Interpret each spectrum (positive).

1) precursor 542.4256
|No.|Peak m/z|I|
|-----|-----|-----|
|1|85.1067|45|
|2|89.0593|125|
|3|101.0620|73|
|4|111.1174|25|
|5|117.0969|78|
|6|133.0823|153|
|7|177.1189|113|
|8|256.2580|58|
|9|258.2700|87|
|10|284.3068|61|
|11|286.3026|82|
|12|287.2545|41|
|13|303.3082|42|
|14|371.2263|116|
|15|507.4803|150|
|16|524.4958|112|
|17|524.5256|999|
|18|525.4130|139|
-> Best ion formula, uncertain: C27H60NO9+. The call may need more than this one scan. Some main peaks are unassigned, so the spectrum may be mixed. Eluted at 692 s.

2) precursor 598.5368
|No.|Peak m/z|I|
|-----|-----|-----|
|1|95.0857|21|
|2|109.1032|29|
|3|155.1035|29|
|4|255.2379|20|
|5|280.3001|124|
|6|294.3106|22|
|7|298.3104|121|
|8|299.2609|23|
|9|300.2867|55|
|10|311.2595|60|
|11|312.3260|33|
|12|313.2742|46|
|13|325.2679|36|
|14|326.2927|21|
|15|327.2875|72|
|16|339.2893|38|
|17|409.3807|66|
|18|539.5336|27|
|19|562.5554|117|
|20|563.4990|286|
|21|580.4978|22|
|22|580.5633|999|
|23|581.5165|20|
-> Best ion formula, uncertain: C36H72NO5+. A better scan would help confirm this. Some main peaks are unassigned, so the spectrum may be mixed. Eluted at 693 s.

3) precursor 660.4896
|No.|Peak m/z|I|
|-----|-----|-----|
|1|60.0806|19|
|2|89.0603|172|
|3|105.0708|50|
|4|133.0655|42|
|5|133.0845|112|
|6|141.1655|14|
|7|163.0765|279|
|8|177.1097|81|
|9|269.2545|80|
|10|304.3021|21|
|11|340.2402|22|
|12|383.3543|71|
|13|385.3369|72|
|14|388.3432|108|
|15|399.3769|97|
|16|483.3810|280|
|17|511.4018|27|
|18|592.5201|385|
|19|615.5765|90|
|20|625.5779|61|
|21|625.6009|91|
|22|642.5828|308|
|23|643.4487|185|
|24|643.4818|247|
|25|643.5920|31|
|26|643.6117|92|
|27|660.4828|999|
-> Fragments with one fitting formula: 105.0708 C8H9+, 89.0603 C4H9O2+. No confident formula. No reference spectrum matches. Eluted at 693 s.

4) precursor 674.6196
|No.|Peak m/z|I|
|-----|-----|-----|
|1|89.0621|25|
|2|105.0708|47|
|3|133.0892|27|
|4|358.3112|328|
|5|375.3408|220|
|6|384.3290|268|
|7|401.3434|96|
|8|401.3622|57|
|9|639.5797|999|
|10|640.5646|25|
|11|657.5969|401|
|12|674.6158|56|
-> Precursor loses H2O + NH3 to 639.5797. Tentative formulas, best first: C42H80N3O3+ 0.71. Under C42H80N3O3+: main product ions: 657.5969 C42H77N2O3+, 639.5797 C42H75N2O2+, 401.3434 C27H45O2+, 358.3112 C24H40NO+, 105.0708 C8H9+. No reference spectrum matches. Eluted at 694 s.

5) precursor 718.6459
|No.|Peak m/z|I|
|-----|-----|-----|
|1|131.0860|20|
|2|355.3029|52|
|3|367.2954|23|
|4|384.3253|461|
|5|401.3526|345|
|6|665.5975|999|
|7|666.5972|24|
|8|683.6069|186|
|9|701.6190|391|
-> C44H84N3O4+; most likely C44H80N2O4 as [M+NH4]+. No structure assigned. Estimated probability 0.72. Eluted at 694 s.
Peak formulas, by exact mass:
- m/z 701.6190 C44H81N2O4+ loss of NH3
- m/z 683.6069 C44H79N2O3+ loss of H2O + NH3
- m/z 665.5975 C44H77N2O2+ loss of 2 H2O + NH3
- m/z 401.3526 C26H45N2O+
- m/z 384.3253 C26H42NO+
Candidates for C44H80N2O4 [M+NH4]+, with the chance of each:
- 0.30 CCCCCCC(O)CCCCCCCCCCC(=O)NCc1cccc(CNC(=O)CCCCCCCCCCC(O)CCCCCC)c1
- 0.08 CCCCCCC(O)CCCCCCCCCCC(=O)NCc1ccc(CNC(=O)CCCCCCCCCCC(O)CCCCCC)cc1
- 0.62 not listed

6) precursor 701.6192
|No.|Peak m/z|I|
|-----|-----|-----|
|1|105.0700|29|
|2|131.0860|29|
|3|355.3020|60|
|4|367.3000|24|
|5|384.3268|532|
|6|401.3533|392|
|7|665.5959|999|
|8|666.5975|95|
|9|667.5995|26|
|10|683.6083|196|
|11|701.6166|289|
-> Tentatively CCCCCCC(O)CCCCCCCCCCC(=O)NCc1cccc(CNC(=O)CCCCCCCCCCC(O)CCCCCC)c1 or a related isomer (C44H80N2O4, [M+H]+). Estimated probability 0.55. Eluted at 694 s.
Peak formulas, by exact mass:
- m/z 701.6166 C44H81N2O4+ precursor
- m/z 683.6083 C44H79N2O3+ loss of H2O
- m/z 665.5959 C44H77N2O2+ loss of 2 H2O
- m/z 401.3533 C26H45N2O+
- m/z 384.3268 C26H42NO+
- m/z 355.3020 C25H39O+
Candidates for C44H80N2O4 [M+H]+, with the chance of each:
- 0.55 CCCCCCC(O)CCCCCCCCCCC(=O)NCc1cccc(CNC(=O)CCCCCCCCCCC(O)CCCCCC)c1
- 0.05 CCCCCCC(O)CCCCCCCCCCC(=O)NCc1ccc(CNC(=O)CCCCCCCCCCC(O)CCCCCC)cc1
- 0.40 not listed

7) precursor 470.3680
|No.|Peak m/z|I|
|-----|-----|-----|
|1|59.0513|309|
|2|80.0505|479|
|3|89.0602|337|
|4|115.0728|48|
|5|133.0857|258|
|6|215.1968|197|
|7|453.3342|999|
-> Best ion formula, uncertain: C23H52NO8+. The call may need more than this one scan. Eluted at 695 s.

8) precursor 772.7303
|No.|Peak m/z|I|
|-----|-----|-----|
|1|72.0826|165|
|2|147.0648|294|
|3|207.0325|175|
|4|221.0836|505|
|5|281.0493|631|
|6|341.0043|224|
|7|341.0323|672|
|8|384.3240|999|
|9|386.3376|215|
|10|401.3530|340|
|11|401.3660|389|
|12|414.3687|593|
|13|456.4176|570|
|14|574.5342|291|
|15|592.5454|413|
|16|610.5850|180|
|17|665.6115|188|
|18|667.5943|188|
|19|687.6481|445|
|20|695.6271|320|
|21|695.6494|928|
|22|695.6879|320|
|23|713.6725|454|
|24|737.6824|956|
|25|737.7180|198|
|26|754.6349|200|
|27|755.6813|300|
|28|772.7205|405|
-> No confident formula. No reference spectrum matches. Eluted at 698 s.

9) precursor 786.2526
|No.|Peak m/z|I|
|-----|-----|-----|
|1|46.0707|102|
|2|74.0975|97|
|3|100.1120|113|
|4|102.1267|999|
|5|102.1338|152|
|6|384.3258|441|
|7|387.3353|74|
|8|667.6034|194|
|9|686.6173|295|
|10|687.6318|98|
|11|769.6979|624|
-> Fragments with one fitting formula: 102.1267 C6H16N+, 100.1120 C6H14N+, 74.0975 C4H12N+. No confident formula. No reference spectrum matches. Eluted at 698 s.

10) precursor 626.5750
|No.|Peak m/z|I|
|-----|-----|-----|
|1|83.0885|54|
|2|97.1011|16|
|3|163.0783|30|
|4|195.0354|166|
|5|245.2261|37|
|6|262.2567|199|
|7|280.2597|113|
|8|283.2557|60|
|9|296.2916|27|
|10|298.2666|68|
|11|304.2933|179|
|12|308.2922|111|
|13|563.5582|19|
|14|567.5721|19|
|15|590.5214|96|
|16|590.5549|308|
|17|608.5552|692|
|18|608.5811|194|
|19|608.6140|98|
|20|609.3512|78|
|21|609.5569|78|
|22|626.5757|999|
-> Best ion formula, uncertain: C38H76NO5+. A better scan would help confirm this. Eluted at 700 s.

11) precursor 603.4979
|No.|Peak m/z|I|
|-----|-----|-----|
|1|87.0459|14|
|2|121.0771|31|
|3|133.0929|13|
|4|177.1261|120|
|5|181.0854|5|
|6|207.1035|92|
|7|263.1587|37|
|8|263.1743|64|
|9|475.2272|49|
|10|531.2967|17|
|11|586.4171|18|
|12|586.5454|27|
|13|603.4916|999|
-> Best ion formula, uncertain: C36H68NaO5+. Another ion of the same compound would help confirm this. Eluted at 701 s.

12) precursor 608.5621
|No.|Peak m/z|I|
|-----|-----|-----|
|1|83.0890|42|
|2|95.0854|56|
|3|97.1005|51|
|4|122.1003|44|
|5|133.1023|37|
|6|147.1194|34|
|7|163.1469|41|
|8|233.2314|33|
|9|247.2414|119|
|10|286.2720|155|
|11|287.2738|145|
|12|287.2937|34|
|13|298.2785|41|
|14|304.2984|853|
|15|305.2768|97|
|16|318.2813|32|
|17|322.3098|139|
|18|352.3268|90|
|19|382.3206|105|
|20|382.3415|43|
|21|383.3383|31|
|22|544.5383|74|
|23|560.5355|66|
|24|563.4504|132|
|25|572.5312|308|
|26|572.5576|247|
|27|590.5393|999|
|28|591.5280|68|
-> The ion is C38H74NO4+. A better scan would help confirm this. Eluted at 701 s.

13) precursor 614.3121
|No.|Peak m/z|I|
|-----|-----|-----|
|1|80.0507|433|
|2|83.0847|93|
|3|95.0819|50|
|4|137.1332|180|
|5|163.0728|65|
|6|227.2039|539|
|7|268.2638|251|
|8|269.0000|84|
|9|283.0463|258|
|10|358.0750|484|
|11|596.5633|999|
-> Fragments with one fitting formula: 137.1332 C10H17+, 83.0847 C6H11+. No confident formula. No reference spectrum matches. Eluted at 702 s.

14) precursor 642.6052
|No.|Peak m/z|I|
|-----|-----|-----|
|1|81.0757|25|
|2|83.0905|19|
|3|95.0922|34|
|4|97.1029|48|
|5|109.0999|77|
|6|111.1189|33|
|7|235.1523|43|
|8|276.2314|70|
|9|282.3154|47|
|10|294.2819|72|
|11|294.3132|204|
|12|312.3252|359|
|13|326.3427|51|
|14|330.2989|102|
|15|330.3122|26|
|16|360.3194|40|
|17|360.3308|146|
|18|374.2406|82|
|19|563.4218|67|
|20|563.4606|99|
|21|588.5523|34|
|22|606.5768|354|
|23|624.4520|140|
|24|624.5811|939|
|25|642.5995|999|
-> The ion is C39H80NO5+. A better scan would help confirm this. Eluted at 702 s.

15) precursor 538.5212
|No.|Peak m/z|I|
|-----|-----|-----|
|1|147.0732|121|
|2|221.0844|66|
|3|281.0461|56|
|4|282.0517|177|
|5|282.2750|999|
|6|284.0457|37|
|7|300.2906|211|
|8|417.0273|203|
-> The ion is C34H68NO3+. A better scan would help confirm this. Some main peaks are unassigned, so the spectrum may be mixed. Eluted at 702 s.

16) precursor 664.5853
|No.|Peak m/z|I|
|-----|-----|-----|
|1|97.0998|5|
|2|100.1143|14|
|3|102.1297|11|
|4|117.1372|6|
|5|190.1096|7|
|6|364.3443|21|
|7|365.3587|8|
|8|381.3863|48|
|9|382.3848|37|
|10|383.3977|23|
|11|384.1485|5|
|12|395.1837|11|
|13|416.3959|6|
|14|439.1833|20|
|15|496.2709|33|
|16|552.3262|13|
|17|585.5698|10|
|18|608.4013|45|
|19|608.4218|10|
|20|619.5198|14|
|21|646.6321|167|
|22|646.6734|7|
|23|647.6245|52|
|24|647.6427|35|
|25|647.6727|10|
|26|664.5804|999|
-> The ion is C39H79NNaO5+. Another ion of the same compound would help confirm this. Eluted at 703 s.

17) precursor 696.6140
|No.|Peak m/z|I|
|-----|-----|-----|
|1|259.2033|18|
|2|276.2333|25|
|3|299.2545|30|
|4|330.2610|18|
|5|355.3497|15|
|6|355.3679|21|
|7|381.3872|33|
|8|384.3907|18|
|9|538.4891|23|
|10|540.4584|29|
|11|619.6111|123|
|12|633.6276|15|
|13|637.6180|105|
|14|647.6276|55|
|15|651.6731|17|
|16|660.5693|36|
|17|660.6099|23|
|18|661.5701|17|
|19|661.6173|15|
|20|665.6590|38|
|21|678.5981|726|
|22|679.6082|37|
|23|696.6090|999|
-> Likely inorganic or metal-containing ion. Estimated probability 0.80. Eluted at 704 s.

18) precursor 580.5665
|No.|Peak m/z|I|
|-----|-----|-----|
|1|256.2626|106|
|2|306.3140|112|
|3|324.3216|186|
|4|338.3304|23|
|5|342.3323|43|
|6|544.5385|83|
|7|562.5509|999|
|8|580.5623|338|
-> The ion is C37H74NO3+. A better scan would help confirm this. Eluted at 707 s.

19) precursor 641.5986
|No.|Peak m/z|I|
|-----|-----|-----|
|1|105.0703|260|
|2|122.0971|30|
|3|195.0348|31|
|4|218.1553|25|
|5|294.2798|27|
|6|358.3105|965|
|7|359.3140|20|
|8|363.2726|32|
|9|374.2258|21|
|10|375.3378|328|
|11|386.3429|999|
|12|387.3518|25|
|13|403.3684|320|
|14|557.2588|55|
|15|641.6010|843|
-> C42H77N2O2+; most likely C42H76N2O2 as [M+H]+. No structure assigned. Estimated probability 0.88. Eluted at 707 s.
Peak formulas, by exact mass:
- m/z 641.6010 C42H77N2O2+ precursor
- m/z 403.3684 C26H47N2O+
- m/z 386.3429 C26H44NO+
- m/z 375.3378 C24H43N2O+
- m/z 358.3105 C24H40NO+
- m/z 105.0703 C8H9+
Candidates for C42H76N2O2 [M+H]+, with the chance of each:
- 0.21 CCCCCCCCCCCCCCCCCC(=O)NCc1cccc(CNC(=O)CCCCCCCCCCCCCCC)c1 (in silico)
- 0.79 not listed

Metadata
Source given for the study: unidentified soil organisms
Acquired on: TripleTOF 5600
Method: positive mode, TripleTOF 5600
Material: soil
Title: Nitrogen deposition soil samples
